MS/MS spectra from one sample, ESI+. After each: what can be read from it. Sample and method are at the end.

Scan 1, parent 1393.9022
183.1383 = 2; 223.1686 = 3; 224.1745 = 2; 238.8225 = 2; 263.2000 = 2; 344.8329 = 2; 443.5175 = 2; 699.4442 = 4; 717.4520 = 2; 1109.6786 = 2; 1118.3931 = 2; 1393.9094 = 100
Tentative composition C78H130NaO19+. Another ion of the same compound would help confirm this. Retention time: 1093 s.

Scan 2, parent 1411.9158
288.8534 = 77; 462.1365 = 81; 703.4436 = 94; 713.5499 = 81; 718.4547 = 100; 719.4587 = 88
Tentative composition C78H132NaO20+. A better scan would help confirm this. Some main peaks are unassigned, so the spectrum may be mixed. Retention time: 1094 s.

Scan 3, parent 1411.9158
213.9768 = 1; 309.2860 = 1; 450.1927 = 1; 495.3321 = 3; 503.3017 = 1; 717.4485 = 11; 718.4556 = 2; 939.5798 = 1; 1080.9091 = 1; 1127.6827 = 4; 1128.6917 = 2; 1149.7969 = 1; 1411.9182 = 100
Tentative composition C78H132NaO20+. Retention time: 1094 s.

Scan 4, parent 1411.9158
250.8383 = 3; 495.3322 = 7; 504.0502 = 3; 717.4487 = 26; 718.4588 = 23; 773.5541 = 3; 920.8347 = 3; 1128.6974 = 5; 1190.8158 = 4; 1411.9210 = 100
Tentative composition C78H132NaO20+. Another ion of the same compound would help confirm this. Retention time: 1094 s.

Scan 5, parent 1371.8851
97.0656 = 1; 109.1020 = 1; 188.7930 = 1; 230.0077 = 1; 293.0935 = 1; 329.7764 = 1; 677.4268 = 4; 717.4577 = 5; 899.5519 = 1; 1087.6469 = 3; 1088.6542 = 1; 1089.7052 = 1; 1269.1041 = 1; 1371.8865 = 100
By mass alone: 109.1020 C8H13+, 97.0656 C6H9O+. No confident formula. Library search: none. Retention time: 1095 s.

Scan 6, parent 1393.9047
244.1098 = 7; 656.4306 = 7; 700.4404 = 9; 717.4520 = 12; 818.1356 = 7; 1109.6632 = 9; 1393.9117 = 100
Tentative composition C78H130NaO19+. Another ion of the same compound would help confirm this. Retention time: 1096 s.

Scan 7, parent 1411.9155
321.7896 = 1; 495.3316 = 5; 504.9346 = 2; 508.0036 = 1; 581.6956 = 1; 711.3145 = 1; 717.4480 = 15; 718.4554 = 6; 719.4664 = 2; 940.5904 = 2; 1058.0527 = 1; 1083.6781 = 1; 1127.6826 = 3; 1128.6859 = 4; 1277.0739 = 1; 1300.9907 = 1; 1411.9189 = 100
Tentative composition C78H132NaO20+. Retention time: 1096 s.

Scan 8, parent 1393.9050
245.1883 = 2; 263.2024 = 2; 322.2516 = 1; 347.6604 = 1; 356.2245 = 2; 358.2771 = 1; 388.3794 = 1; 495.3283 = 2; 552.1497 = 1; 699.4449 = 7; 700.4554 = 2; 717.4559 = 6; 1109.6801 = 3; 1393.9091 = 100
Tentative composition C78H130NaO19+. Another ion of the same compound would help confirm this. Retention time: 1097 s.

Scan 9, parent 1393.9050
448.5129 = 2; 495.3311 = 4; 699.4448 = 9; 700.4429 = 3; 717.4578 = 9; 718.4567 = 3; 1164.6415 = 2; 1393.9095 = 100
Tentative composition C78H130NaO19+. Another ion of the same compound would help confirm this. Retention time: 1097 s.

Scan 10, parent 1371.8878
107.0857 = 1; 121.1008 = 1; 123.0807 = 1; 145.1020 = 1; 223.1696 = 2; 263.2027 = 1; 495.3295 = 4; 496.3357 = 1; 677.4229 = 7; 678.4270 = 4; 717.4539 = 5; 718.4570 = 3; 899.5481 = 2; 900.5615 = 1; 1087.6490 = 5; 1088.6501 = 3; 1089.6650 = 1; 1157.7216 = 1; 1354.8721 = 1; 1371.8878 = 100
By mass alone: 107.0857 C8H11+. No confident formula. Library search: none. Retention time: 1099 s.

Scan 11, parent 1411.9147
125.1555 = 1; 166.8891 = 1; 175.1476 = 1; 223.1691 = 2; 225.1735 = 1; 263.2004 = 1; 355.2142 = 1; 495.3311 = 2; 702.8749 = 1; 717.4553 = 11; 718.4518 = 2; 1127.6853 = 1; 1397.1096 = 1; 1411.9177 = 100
Tentative composition C78H132NaO20+. Another ion of the same compound would help confirm this. Retention time: 1099 s.

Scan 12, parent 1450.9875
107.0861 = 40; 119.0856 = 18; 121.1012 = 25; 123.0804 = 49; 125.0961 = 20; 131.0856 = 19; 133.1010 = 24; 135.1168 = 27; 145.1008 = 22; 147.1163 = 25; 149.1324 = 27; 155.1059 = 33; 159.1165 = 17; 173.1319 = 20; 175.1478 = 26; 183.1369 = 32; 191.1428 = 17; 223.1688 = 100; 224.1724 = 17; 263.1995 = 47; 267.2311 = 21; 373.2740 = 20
By mass alone: 131.0856 C10H11+, 119.0856 C9H11+, 107.0861 C8H11+. No confident formula. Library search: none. Retention time: 1099 s.

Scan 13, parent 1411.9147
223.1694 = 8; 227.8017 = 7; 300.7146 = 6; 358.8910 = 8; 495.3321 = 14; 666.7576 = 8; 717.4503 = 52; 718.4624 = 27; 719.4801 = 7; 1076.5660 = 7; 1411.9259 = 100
Tentative composition C78H132NaO20+. Another ion of the same compound would help confirm this. Retention time: 1099 s.

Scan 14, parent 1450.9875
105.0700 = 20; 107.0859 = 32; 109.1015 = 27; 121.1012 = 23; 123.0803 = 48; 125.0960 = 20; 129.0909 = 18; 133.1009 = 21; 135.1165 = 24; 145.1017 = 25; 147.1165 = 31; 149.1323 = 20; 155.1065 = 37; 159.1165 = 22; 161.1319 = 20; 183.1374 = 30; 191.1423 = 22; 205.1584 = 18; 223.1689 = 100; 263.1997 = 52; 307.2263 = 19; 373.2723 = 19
By mass alone: 109.1015 C8H13+, 107.0859 C8H11+, 105.0700 C8H9+. No confident formula. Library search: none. Retention time: 1099 s.

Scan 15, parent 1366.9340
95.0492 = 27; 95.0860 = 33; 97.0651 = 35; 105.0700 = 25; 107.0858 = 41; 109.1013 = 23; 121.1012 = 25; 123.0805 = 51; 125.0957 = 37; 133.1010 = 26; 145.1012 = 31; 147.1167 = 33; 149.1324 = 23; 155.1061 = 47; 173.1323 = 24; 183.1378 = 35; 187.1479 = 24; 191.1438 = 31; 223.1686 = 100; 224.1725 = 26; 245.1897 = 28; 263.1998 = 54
By mass alone: 109.1013 C8H13+, 107.0858 C8H11+, 105.0700 C8H9+, 97.0651 C6H9O+, 95.0860 C7H11+. No confident formula. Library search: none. Retention time: 1099 s.

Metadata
Source: Theonella swinhoei
Acquired on: Q Exactive
Study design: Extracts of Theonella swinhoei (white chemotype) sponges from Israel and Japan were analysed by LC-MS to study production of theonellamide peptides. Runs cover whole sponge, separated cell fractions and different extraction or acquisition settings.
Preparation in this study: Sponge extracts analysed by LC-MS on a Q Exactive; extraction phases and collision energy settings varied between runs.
Study: Theonella swinhoei (white chemotype)
Accession: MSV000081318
